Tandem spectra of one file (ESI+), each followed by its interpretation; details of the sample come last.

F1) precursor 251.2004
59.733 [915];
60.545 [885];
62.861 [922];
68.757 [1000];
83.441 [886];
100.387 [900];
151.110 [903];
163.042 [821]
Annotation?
Ion formula C16H27O2+; adduct and structure open. A better scan would help confirm this. Some main peaks are unassigned, so the spectrum may be mixed. The spectrum may be mixed. Eluted at 2.0 min. Collision energy 30.

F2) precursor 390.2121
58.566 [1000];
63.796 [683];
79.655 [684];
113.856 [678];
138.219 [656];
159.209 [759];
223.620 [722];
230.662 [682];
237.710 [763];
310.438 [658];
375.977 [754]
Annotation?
Best ion formula, uncertain: C18H32NO8+. A better scan would help confirm this. Some main peaks are unassigned, so the spectrum may be mixed. The spectrum may be mixed. Eluted at 2.1 min. Collision energy 30.

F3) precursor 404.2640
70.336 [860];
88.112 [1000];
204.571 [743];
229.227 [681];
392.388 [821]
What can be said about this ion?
Best ion formula, uncertain: C20H38NO7+. A better scan would help confirm this. Some main peaks are unassigned, so the spectrum may be mixed. The spectrum may be mixed. Eluted at 2.1 min. Collision energy 30.

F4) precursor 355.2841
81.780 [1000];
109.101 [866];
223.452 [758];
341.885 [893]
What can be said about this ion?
Ion formula C21H39O4+; adduct and structure open. Another ion of the same compound would help confirm this. Some main peaks are unassigned, so the spectrum may be mixed. The spectrum may be mixed. Eluted at 2.0 min. Collision energy 30.

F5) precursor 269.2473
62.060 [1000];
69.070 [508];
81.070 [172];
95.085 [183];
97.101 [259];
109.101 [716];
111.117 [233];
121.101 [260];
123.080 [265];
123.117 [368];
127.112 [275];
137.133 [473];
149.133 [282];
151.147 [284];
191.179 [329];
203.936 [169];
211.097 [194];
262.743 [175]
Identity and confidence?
Likely formula C17H32O2 ([M+H]+, ion C17H33O2+). Eluted at 2.0 min. Collision energy 30.
Peak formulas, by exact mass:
  191.179 = C14H23+ (C3H10O2 lost)
  151.147 = C11H19+
  137.133 = C10H17+
  127.112 = C8H15O+
  123.117 = C9H15+
  123.080 = C8H11O+
  121.101 = C9H13+
  111.117 = C8H15+
  109.101 = C8H13+
  97.101 = C7H13+
  95.085 = C7H11+
  81.070 = C6H9+
  69.070 = C5H9+

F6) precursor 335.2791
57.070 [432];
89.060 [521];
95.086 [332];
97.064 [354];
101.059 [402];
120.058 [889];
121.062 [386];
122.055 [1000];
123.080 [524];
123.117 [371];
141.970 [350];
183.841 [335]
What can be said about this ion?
Best ion formula, uncertain: C18H39O5+. A better scan would help confirm this. The spectrum may be mixed. Eluted at 2.0 min. Collision energy 30.

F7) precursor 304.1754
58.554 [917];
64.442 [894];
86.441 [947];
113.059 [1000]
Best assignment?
Best ion formula, uncertain: C14H26NO6+. A better scan would help confirm this. Some main peaks are unassigned, so the spectrum may be mixed. Eluted at 2.1 min. Collision energy 30.

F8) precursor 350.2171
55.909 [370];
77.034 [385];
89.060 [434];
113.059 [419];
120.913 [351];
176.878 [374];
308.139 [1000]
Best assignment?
Ion formula C16H32NO7+; adduct and structure open. A better scan would help confirm this. Some main peaks are unassigned, so the spectrum may be mixed. Eluted at 2.0 min. Collision energy 30.

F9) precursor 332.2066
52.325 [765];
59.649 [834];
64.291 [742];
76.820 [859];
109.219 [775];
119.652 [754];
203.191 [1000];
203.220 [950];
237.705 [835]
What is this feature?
Best ion formula, uncertain: C16H30NO6+. A better scan would help confirm this. Some main peaks are unassigned, so the spectrum may be mixed. The spectrum may be mixed. Eluted at 2.0 min. Collision energy 30.

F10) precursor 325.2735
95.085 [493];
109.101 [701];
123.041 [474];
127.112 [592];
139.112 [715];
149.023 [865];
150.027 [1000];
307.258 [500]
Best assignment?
Best ion formula, uncertain: C20H37O3+. The spectrum may be mixed. Eluted at 2.0 min. Collision energy 30.

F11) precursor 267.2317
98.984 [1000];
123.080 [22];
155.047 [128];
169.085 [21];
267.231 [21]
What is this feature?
Best ion formula, uncertain: C17H31O2+. A better scan would help confirm this. Some main peaks are unassigned, so the spectrum may be mixed. The spectrum may be mixed. Eluted at 2.1 min. Collision energy 30.

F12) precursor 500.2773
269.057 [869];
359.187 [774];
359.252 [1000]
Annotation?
Ion formula C25H43NO7P+; adduct and structure open. A better scan would help confirm this. The spectrum may be mixed. Eluted at 2.1 min. Collision energy 30.

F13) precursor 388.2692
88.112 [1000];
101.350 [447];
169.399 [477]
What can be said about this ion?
Best ion formula, uncertain: C20H38NO6+. A better scan would help confirm this. The spectrum may be mixed. Eluted at 2.1 min. Collision energy 30.
Peak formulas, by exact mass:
  88.112 = C5H14N+

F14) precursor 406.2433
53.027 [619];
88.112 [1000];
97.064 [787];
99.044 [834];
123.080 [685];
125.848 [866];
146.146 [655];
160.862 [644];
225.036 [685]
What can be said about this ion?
Best ion formula, uncertain: C19H36NO8+. A better scan would help confirm this. Eluted at 2.0 min. Collision energy 30.
Peak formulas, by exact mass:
  123.080 = C8H11O+
  99.044 = C5H7O2+
  97.064 = C6H9O+
  88.112 = C5H14N+

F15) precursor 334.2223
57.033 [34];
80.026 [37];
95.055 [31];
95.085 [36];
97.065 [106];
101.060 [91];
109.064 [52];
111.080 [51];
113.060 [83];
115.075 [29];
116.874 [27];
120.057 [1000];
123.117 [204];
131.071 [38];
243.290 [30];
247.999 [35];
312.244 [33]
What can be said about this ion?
Likely formula C16H28O6 ([M+NH4]+, ion C16H32NO6+). The spectrum may be mixed. Eluted at 2.1 min. Collision energy 30.
Peak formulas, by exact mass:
  123.117 = C9H15+
  120.057 = C8H8O+•
  113.060 = C6H9O2+
  111.080 = C7H11O+
  109.064 = C7H9O+
  101.060 = C5H9O2+
  97.065 = C6H9O+

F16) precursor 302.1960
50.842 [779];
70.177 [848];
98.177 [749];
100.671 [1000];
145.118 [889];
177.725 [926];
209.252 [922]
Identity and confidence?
Best ion formula, uncertain: C15H28NO5+. A better scan would help confirm this. The spectrum may be mixed. Eluted at 2.0 min. Collision energy 30.

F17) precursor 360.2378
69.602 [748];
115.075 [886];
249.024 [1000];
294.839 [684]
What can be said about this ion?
Best ion formula, uncertain: C18H34NO6+. A better scan would help confirm this. Some main peaks are unassigned, so the spectrum may be mixed. The spectrum may be mixed. Eluted at 2.1 min. Collision energy 30.

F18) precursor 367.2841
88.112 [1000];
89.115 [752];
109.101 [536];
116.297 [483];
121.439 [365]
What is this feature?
Best ion formula, uncertain: C22H39O4+. Another ion of the same compound would help confirm this. Some main peaks are unassigned, so the spectrum may be mixed. The spectrum may be mixed. Eluted at 2.1 min. Collision energy 30.

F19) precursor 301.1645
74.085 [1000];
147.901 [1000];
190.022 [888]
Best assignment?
Best ion formula, uncertain: C15H25O6+. A better scan would help confirm this. The spectrum may be mixed. Eluted at 2.0 min. Collision energy 30.

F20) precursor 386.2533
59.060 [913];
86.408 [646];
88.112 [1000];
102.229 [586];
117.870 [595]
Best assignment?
Ion formula C20H36NO6+; adduct and structure open. A better scan would help confirm this. Some main peaks are unassigned, so the spectrum may be mixed. The spectrum may be mixed. Eluted at 2.0 min. Collision energy 30.

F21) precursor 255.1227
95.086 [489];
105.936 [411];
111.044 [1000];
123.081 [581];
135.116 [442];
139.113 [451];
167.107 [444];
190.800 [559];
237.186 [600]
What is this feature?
Best ion formula, uncertain: C13H19O5+. A better scan would help confirm this. The spectrum may be mixed. Eluted at 2.0 min. Collision energy 30.
Peak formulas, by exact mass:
  167.107 = C10H15O2+ (C3H4O3 lost)
  135.116 = C10H15+
  123.081 = C8H11O+
  111.044 = C6H7O2+
  95.086 = C7H11+

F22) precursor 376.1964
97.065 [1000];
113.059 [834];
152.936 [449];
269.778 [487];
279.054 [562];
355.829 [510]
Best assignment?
Best ion formula, uncertain: C17H30NO8+. A better scan would help confirm this. Some main peaks are unassigned, so the spectrum may be mixed. The spectrum may be mixed. Eluted at 2.1 min. Collision energy 30.

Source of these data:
Organism or sample type: Caenorhabditis elegans
MS platform: Thermo Orbitrap ID-X Tribrid
Study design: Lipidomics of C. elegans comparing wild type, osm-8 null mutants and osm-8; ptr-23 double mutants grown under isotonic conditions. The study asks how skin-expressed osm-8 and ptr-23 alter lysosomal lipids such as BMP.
Method: positive mode lipidomics, C18
Material: whole worms (day 1 adults)
Time: day 1 adult
Genotype: osm-8(dr170) mutant
Medium: NGM plates with OP50, 51 mM NaCl
Dataset: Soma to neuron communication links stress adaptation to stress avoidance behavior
